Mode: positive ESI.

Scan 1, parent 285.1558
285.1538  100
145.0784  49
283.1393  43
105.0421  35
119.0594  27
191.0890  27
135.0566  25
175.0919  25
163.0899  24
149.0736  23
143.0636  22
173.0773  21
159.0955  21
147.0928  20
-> No formula scored well. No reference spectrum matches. Observed at 2.5 min.

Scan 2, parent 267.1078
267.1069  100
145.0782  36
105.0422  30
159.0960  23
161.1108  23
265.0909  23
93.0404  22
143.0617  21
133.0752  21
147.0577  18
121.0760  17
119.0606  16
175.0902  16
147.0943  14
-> Low-mass fragments fit 121.0760 C7H9N2+, 119.0606 C7H7N2+. No formula scored well. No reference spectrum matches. Observed at 2.6 min.

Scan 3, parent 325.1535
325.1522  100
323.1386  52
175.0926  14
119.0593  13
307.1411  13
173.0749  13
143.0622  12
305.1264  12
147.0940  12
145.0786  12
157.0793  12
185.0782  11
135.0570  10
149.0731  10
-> Losses from the precursor: H2O to 307.1411. No formula scored well. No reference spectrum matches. Observed at 2.7 min.

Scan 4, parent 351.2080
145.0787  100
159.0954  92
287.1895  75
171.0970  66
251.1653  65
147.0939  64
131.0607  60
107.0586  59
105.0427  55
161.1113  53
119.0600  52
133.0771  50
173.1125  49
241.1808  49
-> Low-mass fragments fit 131.0607 C8H7N2+, 119.0600 C7H7N2+. No formula scored well. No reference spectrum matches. Observed at 2.8 min.

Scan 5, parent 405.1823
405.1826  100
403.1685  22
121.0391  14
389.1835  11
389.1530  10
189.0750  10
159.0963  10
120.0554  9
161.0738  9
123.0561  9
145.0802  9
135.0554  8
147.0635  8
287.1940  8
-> Low-mass fragments fit 120.0554 C6H6N3+. No formula scored well. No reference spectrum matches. Observed at 2.9 min.

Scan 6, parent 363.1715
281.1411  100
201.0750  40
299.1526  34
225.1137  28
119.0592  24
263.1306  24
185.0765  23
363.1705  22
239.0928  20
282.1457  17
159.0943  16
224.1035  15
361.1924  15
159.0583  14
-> Best ion formula, uncertain: C22H23N2O3+. Another ion of the same compound would help confirm this. Observed at 2.9 min.

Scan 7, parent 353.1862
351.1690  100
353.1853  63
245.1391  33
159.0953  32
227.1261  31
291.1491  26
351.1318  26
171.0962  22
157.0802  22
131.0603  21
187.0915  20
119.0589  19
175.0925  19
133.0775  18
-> Best ion formula, uncertain: C21H25N2O3+. A better scan would help confirm this. Observed at 3.0 min.

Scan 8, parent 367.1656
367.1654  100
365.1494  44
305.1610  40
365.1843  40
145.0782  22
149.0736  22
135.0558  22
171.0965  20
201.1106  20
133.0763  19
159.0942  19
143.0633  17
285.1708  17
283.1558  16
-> Best ion formula, uncertain: C21H23N2O4+. A better scan would help confirm this. Observed at 3.0 min.

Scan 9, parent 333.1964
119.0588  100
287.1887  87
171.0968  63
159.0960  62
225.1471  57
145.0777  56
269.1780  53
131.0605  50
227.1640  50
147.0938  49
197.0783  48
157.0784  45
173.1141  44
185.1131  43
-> Low-mass fragments fit 131.0605 C8H7N2+. No formula scored well. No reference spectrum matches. Observed at 3.2 min.

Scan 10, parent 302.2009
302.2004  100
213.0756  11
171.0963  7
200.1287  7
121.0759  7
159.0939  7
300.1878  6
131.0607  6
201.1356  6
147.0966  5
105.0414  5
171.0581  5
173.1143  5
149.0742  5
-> No formula scored well. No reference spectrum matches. Observed at 3.4 min.

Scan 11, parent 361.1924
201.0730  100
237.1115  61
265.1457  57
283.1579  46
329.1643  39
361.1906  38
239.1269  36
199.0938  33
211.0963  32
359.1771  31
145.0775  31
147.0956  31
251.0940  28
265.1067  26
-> Losses from the precursor: CH4O to 329.1643. No formula scored well. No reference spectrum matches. Observed at 3.6 min.

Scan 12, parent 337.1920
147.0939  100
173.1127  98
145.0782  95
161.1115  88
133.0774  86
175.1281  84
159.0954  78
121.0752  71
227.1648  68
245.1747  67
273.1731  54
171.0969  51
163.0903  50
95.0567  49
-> Best ion formula, uncertain: C21H25N2O2+. Some main peaks are unassigned, so the spectrum may be mixed. Observed at 3.6 min.

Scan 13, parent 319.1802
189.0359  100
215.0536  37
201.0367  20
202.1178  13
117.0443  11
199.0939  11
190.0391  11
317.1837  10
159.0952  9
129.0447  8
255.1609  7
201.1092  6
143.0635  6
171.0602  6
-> Low-mass fragments fit 129.0447 C8H5N2+, 117.0443 C7H5N2+. No formula scored well. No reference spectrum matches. Observed at 3.8 min.

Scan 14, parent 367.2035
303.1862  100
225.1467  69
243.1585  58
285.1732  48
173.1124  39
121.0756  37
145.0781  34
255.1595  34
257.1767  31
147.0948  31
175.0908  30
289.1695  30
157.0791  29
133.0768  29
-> Ion C22H27N2O3+, likely [M+H]+ of C22H26N2O3; structure open. Observed at 3.8 min.

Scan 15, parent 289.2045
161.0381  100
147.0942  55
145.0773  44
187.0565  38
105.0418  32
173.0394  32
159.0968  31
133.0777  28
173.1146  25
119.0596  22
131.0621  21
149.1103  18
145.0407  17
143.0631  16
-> No formula scored well. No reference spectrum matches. Observed at 3.8 min.

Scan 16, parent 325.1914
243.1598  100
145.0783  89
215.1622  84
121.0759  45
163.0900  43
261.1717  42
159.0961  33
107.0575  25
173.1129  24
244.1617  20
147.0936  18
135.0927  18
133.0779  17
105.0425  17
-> Low-mass fragments fit 121.0759 C7H9N2+. No formula scored well. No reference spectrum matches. Observed at 3.9 min.

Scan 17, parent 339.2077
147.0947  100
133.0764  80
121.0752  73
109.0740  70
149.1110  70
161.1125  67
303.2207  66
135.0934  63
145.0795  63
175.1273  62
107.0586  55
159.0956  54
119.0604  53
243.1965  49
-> Low-mass fragments fit 119.0604 C7H7N2+. No formula scored well. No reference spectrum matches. Observed at 4.1 min.

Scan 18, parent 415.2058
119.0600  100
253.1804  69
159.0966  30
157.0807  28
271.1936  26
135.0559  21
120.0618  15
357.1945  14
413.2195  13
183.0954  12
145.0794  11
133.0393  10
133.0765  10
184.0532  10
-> Low-mass fragments fit 133.0393 C7H5N2O+, 119.0600 C7H7N2+. No formula scored well. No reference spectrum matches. Observed at 4.6 min.

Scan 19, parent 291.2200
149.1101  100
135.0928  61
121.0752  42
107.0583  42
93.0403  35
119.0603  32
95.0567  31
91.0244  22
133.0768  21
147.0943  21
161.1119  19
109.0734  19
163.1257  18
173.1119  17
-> No formula scored well. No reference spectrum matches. Observed at 4.7 min.

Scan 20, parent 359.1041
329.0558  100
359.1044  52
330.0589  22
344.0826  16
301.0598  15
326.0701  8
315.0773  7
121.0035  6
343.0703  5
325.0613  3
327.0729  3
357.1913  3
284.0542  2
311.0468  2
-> Likely iron adduct ion: FeC14H25NO6+. Observed at 4.7 min.

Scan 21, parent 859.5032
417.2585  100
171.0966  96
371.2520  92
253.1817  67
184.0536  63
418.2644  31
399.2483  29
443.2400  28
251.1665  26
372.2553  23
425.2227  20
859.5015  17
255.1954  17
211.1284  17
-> No formula scored well. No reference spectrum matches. Observed at 5.6 min.

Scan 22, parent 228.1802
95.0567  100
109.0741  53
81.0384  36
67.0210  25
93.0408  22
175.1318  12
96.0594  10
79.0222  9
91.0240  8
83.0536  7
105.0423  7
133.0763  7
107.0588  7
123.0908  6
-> No formula scored well. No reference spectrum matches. Observed at 5.8 min.

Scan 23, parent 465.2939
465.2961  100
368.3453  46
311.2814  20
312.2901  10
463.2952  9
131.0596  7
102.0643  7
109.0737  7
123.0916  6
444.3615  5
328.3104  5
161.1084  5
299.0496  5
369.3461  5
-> Low-mass fragments fit 123.0916 C7H11N2+. No formula scored well. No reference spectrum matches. Observed at 6.0 min.

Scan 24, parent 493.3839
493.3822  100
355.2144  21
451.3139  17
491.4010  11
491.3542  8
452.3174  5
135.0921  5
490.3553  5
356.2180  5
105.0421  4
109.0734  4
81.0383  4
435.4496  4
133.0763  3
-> Low-mass fragments fit 135.0921 C8H11N2+. No formula scored well. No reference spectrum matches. Observed at 6.4 min.

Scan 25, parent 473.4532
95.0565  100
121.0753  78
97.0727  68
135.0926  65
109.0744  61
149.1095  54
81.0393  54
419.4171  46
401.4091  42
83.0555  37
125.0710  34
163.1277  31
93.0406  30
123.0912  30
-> Low-mass fragments fit 125.0710 C6H9N2O+. No formula scored well. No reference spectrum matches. Observed at 7.2 min.

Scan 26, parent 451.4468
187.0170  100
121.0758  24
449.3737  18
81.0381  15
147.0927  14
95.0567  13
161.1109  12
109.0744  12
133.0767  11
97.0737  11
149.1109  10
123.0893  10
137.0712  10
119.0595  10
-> Low-mass fragments fit 137.0712 C7H9N2O+, 121.0758 C7H9N2+. No formula scored well. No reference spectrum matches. Observed at 7.5 min.

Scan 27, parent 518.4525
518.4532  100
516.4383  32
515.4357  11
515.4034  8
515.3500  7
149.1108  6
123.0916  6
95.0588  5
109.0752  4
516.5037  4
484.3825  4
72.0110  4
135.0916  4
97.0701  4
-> Low-mass fragments fit 135.0916 C8H11N2+, 123.0916 C7H11N2+. No formula scored well. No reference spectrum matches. Observed at 7.7 min.

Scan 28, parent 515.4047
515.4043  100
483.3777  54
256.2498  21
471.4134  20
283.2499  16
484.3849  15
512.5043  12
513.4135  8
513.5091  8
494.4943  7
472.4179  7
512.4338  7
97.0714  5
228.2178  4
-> Losses from the precursor: CH4O to 483.3777, CO2 to 471.4134. No formula scored well. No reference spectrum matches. Observed at 7.8 min.

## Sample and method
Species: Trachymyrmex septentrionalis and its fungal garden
Acquired on: impact HD
Chamber: bottom
Latitude and longitude as deposited: 39.75 N, 74.58 W
Material: fungus garden
Extract: dichloromethane:methanol 2:1
Dataset: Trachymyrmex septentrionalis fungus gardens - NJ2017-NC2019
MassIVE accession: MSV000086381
